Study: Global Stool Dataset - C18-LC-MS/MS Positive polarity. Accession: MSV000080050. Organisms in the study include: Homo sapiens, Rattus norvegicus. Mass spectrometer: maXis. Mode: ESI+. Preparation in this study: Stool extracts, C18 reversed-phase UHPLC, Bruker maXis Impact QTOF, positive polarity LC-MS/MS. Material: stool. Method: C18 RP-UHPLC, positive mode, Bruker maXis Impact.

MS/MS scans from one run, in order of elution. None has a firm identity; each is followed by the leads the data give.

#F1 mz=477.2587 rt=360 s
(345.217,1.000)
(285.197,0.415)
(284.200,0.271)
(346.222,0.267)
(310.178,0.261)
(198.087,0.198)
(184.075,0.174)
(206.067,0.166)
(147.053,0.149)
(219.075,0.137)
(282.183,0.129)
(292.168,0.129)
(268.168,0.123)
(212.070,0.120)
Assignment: Likely formula C25H36N2O7 ([M+H]+, ion C25H37N2O7+).
Assigned peaks: 184.075 C12H10NO+ | 198.087 C10H14O4+• | 212.070 C13H10NO2+ | 219.075 C11H11N2O3+ | 268.168 C18H22NO+ | 282.183 C19H24NO+ | 284.200 C19H26NO+ | 310.178 C20H24NO2+ | 345.217 C20H29N2O3+

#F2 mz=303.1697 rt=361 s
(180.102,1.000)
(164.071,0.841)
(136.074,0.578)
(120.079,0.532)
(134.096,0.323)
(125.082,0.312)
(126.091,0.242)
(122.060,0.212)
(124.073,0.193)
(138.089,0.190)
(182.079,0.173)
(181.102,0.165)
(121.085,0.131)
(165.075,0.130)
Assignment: Likely formula C17H22N2O3 ([M+H]+, ion C17H23N2O3+). This scan alone may not settle the call.
Assigned peaks: 121.085 C5H13O3+ | 122.060 C7H8NO+ | 126.091 C7H12NO+ | 134.096 C9H12N+ | 136.074 C8H10NO+ | 180.102 C10H14NO2+

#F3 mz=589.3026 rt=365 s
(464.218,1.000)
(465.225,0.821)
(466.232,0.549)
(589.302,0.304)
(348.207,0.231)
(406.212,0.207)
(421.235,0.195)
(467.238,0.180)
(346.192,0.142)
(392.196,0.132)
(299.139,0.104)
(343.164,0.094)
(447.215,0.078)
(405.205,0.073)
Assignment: Likely formula C33H40N4O6 ([M+H]+, ion C33H41N4O6+).
Assigned peaks: 299.139 C17H19N2O3+ | 343.164 C19H23N2O4+ | 346.192 C24H26O2+• | 392.196 C23H26N3O3+ | 405.205 C26H29O4+ | 447.215 C28H31O5+ | 464.218 C31H30NO3+ | 465.225 C28H33O6+ | 466.232 C26H32N3O5+ | 589.302 C33H41N4O6+ precursor
Chance of each structure for C33H40N4O6 [M+H]+: 0.13 CC=C1C(=CC2=NC(=Cc3[nH]c(CC4NC(=O)C(CC)=C4C)c(C)c3CCC(=O)O)C(CCC(=O)O)=C2C)NC(=O)C1C (in silico) | 0.87 other

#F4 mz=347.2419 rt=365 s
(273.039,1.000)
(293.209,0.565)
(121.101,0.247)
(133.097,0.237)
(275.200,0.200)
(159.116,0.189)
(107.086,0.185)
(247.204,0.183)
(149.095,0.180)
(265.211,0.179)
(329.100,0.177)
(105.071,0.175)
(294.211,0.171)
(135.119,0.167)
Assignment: Ion formula probably C18H35O6+. Some main peaks are unassigned, so the spectrum may be mixed.

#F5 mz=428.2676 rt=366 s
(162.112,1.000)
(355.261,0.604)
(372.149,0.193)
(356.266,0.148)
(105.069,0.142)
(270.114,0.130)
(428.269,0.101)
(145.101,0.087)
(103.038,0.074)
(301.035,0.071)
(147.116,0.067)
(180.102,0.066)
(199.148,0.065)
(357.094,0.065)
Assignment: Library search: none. No formula scored well. Small ions: 162.112 C7H16NO3+, 147.116 C11H15+, 145.101 C11H13+, 105.069 C8H9+, 103.038 C4H7O3+.

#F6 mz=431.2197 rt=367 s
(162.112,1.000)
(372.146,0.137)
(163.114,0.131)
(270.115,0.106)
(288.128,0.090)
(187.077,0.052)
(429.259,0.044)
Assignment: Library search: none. No formula scored well. Precursor loses C3H9N to 372.146. Small ions: 162.112 C7H16NO3+.

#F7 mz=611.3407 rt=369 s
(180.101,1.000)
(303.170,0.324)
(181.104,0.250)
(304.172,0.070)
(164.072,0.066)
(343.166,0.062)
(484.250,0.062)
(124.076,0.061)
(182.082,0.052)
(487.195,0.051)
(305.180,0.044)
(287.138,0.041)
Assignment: Likely formula C33H46N4O7 ([M+H]+, ion C33H47N4O7+).
Assigned peaks: 180.101 C10H14NO2+ | 287.138 C16H19N2O3+ | 303.170 C17H23N2O3+ | 305.180 C12H25N4O5+

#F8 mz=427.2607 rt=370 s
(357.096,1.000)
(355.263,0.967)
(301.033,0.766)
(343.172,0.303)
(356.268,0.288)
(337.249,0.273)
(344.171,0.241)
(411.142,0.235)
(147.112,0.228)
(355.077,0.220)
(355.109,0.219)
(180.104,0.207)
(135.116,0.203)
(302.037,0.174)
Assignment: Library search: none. No formula scored well. Small ions: 147.112 C6H15N2O2+, 135.116 C10H15+.

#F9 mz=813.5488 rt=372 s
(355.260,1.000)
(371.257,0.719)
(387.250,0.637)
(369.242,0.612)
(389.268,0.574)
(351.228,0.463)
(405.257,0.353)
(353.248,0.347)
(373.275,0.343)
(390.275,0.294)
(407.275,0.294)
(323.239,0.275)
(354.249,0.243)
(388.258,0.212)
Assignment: Ion formula probably C48H77O10+. This scan alone may not settle the call.
Assigned peaks: 355.260 C24H35O2+ | 369.242 C24H33O3+ | 371.257 C24H35O3+ | 387.250 C24H35O4+ | 388.258 C24H36O4+• | 389.268 C24H37O4+ | 390.275 C24H38O4+• | 405.257 C31H33+ | 407.275 C24H39O5+

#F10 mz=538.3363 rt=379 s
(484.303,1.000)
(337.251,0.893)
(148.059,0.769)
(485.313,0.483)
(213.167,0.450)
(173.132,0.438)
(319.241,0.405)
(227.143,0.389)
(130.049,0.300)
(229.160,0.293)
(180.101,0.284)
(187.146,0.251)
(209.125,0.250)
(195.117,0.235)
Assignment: [M+H]+ of C29H47NO8; probably Glu-CA, CC(CCC(=O)NC(CCC(=O)O)C(=O)O)C1CCC2C3C(O)CC4CC(O)CCC4(C)C3CC(O)C12C or a near isomer.

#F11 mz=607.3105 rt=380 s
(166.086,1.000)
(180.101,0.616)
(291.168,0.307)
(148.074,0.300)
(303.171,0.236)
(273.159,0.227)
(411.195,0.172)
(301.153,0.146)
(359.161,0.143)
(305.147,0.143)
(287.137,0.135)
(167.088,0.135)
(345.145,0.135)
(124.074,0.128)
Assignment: Likely formula C33H42N4O7 ([M+H]+, ion C33H43N4O7+).
Assigned peaks: 124.074 C5H8N4+• | 148.074 C9H10NO+ | 166.086 C9H12NO2+ | 180.101 C10H14NO2+ | 273.159 C16H21N2O2+ | 287.137 C16H19N2O3+ | 291.168 C16H23N2O3+ | 301.153 C17H21N2O3+ | 303.171 C20H21N3+• | 305.147 C16H21N2O4+ | 345.145 C18H21N2O5+ | 411.195 C28H27O3+

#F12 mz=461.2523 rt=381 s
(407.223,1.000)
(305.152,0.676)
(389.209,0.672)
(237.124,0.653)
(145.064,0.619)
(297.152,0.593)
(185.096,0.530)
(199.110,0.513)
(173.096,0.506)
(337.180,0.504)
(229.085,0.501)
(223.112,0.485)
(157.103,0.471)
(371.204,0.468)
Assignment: Ion formula probably C26H37O7+.

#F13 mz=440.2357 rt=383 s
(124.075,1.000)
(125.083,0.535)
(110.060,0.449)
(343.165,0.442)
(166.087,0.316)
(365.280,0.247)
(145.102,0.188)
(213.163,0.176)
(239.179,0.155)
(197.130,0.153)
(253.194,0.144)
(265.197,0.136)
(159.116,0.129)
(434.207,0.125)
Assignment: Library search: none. No formula scored well. Small ions: 159.116 C12H15+, 124.075 C7H10NO+, 110.060 C6H8NO+.

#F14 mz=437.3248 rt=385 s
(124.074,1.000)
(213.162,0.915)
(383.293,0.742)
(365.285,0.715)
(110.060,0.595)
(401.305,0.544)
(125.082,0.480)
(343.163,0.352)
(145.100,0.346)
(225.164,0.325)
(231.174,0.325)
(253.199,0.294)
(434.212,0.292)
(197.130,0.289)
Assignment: Ion formula probably C26H45O5+. Some main peaks are unassigned, so the spectrum may be mixed.

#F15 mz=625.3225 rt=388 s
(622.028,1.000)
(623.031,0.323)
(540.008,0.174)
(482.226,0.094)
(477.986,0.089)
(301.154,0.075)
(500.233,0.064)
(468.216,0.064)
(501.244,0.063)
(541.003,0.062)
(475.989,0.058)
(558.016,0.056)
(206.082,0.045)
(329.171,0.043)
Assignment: Ion formula probably C33H45N4O8+. This spectrum alone may not be enough to confirm it. Some main peaks are unassigned, so the spectrum may be mixed.

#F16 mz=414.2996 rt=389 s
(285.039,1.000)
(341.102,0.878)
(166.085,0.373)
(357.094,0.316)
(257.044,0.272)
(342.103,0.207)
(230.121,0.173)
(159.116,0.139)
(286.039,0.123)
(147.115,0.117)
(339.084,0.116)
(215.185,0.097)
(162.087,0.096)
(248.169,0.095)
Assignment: Ion formula probably C26H40NO3+. Some main peaks are unassigned, so the spectrum may be mixed.

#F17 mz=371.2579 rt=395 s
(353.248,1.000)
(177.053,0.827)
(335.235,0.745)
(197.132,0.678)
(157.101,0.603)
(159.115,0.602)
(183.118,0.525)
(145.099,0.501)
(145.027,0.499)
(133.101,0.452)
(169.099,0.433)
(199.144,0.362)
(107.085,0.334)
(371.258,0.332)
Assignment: Composition C24H35O3+; not identified further. May be an in-source fragment.

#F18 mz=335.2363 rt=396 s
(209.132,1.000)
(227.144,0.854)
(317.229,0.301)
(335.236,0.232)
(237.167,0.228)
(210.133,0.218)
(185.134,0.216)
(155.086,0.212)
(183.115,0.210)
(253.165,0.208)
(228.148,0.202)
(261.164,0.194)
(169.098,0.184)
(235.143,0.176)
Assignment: Composition C24H31O+; not identified further. May be an in-source fragment. Some main peaks are unassigned, so the spectrum may be mixed.

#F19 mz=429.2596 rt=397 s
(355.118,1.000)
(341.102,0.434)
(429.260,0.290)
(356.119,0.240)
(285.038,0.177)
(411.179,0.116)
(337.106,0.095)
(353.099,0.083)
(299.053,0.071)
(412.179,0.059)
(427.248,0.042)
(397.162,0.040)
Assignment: Ion formula probably C24H38NaO5+. This scan alone may not settle the call. Some main peaks are unassigned, so the spectrum may be mixed.

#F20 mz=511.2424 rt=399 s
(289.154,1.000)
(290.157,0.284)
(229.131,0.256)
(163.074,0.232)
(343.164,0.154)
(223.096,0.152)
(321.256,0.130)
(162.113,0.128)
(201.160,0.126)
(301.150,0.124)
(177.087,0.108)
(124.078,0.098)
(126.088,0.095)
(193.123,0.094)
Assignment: Ion formula probably C28H35N2O7+.
Assigned peaks: 163.074 C10H11O2+ | 177.087 C6H13N2O4+ | 223.096 C12H15O4+ | 289.154 C16H21N2O3+ | 301.150 C14H23NO6+• | 321.256 C24H33+ | 343.164 C19H23N2O4+

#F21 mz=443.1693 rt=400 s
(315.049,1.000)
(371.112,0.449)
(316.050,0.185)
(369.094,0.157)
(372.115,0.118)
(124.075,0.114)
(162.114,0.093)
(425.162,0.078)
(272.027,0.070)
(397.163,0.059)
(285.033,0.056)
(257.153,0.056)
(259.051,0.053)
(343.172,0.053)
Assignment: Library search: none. No formula scored well. Small ions: 124.075 C7H10NO+.

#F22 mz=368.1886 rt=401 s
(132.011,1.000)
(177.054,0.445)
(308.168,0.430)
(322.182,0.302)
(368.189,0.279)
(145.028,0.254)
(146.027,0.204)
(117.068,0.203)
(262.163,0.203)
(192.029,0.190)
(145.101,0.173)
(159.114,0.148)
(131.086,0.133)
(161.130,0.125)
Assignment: Likely formula C19H29NO4S ([M+H]+, ion C19H30NO4S+).
Assigned peaks: 131.086 C10H11+ | 132.011 C4H6NO2S+ | 145.028 C9H5O2+ | 145.101 C11H13+ | 177.054 C10H9O3+ | 192.029 C9H6NO4+ | 308.168 C17H26NO2S+ | 322.182 C18H28NO2S+ | 368.189 C19H30NO4S+ precursor

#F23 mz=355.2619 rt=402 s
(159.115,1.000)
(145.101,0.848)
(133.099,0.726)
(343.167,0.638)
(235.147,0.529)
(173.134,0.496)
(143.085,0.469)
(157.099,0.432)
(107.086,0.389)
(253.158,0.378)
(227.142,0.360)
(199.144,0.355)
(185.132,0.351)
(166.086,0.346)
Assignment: Composition C24H35O2+; not identified further. Some main peaks are unassigned, so the spectrum may be mixed.

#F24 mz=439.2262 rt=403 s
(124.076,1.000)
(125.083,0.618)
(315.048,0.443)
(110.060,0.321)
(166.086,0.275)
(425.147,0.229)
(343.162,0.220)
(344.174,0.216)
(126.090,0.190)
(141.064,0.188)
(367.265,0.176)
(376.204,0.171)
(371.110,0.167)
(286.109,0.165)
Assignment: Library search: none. No formula scored well. Small ions: 166.086 C9H12NO2+, 110.060 C6H8NO+.

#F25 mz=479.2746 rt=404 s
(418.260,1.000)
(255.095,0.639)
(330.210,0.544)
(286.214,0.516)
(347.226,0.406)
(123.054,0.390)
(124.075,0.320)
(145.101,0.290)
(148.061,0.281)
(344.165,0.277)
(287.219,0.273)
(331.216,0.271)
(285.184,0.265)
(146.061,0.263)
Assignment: Ion formula probably C25H39N2O7+. This scan alone may not settle the call.

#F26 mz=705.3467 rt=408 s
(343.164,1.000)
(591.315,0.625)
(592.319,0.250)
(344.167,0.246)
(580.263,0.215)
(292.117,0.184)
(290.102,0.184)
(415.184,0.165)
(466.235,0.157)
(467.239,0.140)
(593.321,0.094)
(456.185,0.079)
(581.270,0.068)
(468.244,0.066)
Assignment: Ion formula probably C38H49N4O9+. This ion alone may not settle the call.
Assigned peaks: 290.102 C15H16NO5+ | 292.117 C15H18NO5+ | 343.164 C19H23N2O4+ | 415.184 C22H27N2O6+ | 466.235 C31H32NO3+ | 580.263 C31H38N3O8+ | 581.270 C33H41O9+ | 591.315 C33H43N4O6+

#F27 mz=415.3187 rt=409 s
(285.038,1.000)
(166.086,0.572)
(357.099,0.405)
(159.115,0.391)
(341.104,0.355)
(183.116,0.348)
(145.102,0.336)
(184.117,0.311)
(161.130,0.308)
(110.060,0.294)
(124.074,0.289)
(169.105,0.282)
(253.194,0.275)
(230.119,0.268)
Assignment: Ion formula probably C27H43O3+. This scan alone may not settle the call. Some main peaks are unassigned, so the spectrum may be mixed.

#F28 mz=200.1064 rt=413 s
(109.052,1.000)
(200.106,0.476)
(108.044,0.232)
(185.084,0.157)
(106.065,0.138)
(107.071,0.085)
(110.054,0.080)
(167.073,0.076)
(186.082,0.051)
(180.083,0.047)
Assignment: Likely formula C13H13NO ([M+H]+, ion C13H14NO+). This scan alone may not settle the call.
Assigned peaks: 106.065 C7H8N+ | 108.044 C6H6NO+ | 109.052 C6H7NO+• | 185.084 C12H11NO+• | 200.106 C13H14NO+ precursor

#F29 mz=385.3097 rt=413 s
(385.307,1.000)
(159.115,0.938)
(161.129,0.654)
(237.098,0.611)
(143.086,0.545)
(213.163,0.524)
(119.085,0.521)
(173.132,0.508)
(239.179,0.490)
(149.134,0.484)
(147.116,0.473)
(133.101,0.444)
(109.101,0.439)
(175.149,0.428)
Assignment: Ion formula probably C26H41O2+.
Assigned peaks: 109.101 C8H13+ | 119.085 C9H11+ | 133.101 C10H13+ | 143.086 C11H11+ | 147.116 C11H15+ | 159.115 C12H15+ | 173.132 C13H17+ | 213.163 C16H21+ | 239.179 C18H23+ | 385.307 C26H41O2+ precursor
